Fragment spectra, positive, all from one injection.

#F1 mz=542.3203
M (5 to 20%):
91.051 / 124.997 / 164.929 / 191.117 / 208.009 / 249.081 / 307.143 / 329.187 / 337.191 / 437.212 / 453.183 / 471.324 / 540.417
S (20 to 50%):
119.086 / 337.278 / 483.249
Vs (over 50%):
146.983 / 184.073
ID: Ion formula probably C26H50NNaO7P+. This ion alone may not settle the call. RT 385 s.
Assigned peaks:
119.086 C9H11+
146.983 C2H5NaO4P+
307.143 C15H25NaO3P+
337.191 C17H31NaO3P+
337.278 C24H35N+•
471.324 C26H48O5P+ loss of H2NNaO2
483.249 C23H41NaO7P+ loss of C3H9N

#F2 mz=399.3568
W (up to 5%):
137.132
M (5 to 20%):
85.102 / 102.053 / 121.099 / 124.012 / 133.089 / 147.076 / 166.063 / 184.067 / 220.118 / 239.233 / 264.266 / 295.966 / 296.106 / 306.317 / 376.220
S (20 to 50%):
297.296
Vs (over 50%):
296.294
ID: Ion C23H47N2O3+, likely [M+H]+ of C23H46N2O3; structure open. Class: Carboxylic acids and derivatives. RT 405 s.
Possible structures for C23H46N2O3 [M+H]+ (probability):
pendecamaine, CCCCCCCCCCCCCCCC(=O)NCCC[N+](C)(C)CC(=O)[O-], p=0.50
not listed, p=0.50
Assigned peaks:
85.102 C6H13+
137.132 C10H17+
147.076 C5H11N2O3+
296.294 C19H38NO+
306.317 C21H40N+ loss of C2H7NO3

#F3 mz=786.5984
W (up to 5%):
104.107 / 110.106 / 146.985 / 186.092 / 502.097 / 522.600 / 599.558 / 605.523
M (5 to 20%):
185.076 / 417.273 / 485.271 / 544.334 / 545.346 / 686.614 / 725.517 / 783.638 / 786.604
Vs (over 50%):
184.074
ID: Ion formula probably C44H85NO8P+. Class: Glycerophospholipids. RT 414 s.
Assigned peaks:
104.107 C5H14NO+
186.092 C12H12NO+
522.600 C36H76N+
786.604 C44H85NO8P+ (precursor)

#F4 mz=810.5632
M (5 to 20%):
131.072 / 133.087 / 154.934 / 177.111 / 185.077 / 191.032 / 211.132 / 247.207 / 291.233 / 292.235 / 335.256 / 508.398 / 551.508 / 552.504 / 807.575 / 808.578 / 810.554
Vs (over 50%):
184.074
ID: Ion formula probably C45H81NO9P+. RT 440 s.
Assigned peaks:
191.032 C3H12O7P+
247.207 C17H27O+
291.233 C19H31O2+
551.508 C38H65NO+•

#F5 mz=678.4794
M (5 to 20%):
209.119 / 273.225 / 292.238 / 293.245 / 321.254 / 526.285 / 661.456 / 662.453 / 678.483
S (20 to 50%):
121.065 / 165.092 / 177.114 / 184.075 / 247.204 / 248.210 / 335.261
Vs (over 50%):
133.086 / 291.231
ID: The ion is C35H68NO11+. RT 446 s.

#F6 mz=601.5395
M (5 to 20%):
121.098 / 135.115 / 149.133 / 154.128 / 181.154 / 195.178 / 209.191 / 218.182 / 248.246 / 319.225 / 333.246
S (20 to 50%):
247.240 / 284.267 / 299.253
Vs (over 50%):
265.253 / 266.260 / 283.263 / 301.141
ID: Ion formula probably C36H73O6+. This ion alone may not settle the call. RT 459 s.

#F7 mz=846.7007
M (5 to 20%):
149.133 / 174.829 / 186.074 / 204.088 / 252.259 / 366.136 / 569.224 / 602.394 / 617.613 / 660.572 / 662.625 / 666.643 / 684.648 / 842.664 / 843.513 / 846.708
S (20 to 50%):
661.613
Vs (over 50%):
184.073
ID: Precursor loses C6H10O5 to 684.648. By mass alone: 149.133 C11H17+. Formula: undetermined. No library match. RT 479 s.

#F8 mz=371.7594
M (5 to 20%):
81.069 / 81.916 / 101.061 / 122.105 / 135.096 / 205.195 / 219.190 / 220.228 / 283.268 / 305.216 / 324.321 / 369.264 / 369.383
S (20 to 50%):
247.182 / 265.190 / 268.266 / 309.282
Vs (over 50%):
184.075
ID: Formula: undetermined. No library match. RT 511 s.

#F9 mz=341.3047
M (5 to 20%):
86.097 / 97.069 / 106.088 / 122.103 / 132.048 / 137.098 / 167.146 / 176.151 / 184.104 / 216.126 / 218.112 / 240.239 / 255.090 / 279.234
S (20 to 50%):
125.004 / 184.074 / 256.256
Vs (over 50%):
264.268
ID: By mass alone: 86.097 C5H12N+. Formula: undetermined. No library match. RT 530 s.

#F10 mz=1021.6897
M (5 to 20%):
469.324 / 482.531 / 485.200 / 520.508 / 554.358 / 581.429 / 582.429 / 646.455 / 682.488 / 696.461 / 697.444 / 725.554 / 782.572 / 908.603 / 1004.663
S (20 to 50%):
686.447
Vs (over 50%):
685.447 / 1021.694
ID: [M+H]+ of C52H92N8O12; a weak lead is CCCCCCCCCCCC1CC(=O)NC(CCC(N)=O)C(=O)NC(CC(C)C)C(=O)NC(CC(C)C)C(=O)NC(C(C)C)C(=O)NC(CC(=O)O)C(=O)NC(CC(C)C)C(=O)NC(C(C)CC)C(=O)O1 or something close to it. Class: Peptidomimetics. RT 538 s.
Assigned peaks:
482.531 C32H68NO+
582.429 C35H56N3O4+
696.461 C40H62N3O7+
908.603 C50H80N6O9+•
1004.663 C52H90N7O12+ loss of NH3
1021.694 C52H93N8O12+ (precursor)

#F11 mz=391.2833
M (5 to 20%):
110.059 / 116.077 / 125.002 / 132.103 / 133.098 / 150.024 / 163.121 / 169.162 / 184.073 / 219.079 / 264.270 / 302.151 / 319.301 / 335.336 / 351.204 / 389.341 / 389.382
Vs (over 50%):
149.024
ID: Ion formula probably C24H39O4+. Class: Benzene and substituted derivatives. A better scan would help confirm this. RT 600 s.
Assigned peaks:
149.024 C8H5O3+
319.301 C22H39O+ loss of C2O3

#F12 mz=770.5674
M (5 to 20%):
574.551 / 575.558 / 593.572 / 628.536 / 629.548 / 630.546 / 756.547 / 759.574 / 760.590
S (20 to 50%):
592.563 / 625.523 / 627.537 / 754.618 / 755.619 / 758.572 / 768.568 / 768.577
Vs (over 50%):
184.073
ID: Ion formula probably C43H81NO8P+. Class: Glycerophospholipids. RT 628 s.
Assigned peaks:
575.558 C42H71+
625.523 C41H69O4+
627.537 C41H71O4+
629.548 C41H73O4+
630.546 C40H72NO4+

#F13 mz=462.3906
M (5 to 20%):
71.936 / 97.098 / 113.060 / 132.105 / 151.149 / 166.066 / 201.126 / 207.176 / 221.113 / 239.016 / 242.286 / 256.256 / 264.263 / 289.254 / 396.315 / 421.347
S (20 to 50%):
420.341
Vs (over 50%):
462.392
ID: By mass alone: 151.149 C11H19+. Formula: undetermined. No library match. RT 650 s.

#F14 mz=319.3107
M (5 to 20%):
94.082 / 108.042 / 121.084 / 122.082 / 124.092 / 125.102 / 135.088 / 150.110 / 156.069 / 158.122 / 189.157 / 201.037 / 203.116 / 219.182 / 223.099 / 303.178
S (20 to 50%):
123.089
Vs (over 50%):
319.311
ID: Formula: undetermined. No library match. RT 660 s.

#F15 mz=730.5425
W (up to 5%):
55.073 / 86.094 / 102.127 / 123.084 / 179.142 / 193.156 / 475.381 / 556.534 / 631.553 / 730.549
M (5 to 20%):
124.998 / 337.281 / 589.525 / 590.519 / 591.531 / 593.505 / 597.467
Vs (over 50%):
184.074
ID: Ion formula probably C40H77NO8P+. A better scan would help confirm this. RT 674 s.
Assigned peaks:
102.127 C6H16N+
179.142 C12H19O+
593.505 C37H70O3P+
597.467 C35H66O5P+

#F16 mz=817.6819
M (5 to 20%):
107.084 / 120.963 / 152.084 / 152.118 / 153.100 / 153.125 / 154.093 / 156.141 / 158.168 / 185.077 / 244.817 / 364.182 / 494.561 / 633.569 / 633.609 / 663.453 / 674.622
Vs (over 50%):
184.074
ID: By mass alone: 152.118 C8H14N3+. Formula: undetermined. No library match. RT 715 s.

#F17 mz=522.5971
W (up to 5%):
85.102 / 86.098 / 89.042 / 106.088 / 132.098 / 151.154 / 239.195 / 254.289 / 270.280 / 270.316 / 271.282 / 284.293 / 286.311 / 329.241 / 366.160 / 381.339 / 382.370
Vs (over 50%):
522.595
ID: Ion formula probably C36H76N+. RT 734 s.

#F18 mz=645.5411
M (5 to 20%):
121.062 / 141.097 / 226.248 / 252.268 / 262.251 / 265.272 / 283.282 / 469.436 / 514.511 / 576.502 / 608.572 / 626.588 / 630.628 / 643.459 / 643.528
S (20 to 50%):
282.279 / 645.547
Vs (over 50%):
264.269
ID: Tentative formulas, best first: C36H73N2O7+, score 0.21. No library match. RT 742 s.

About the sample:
Study organism: Homo sapiens
Acquired on: maXis
This injection: food sample: FF13; material: fermented food
Data set: CF Sputum vs. Food
MassIVE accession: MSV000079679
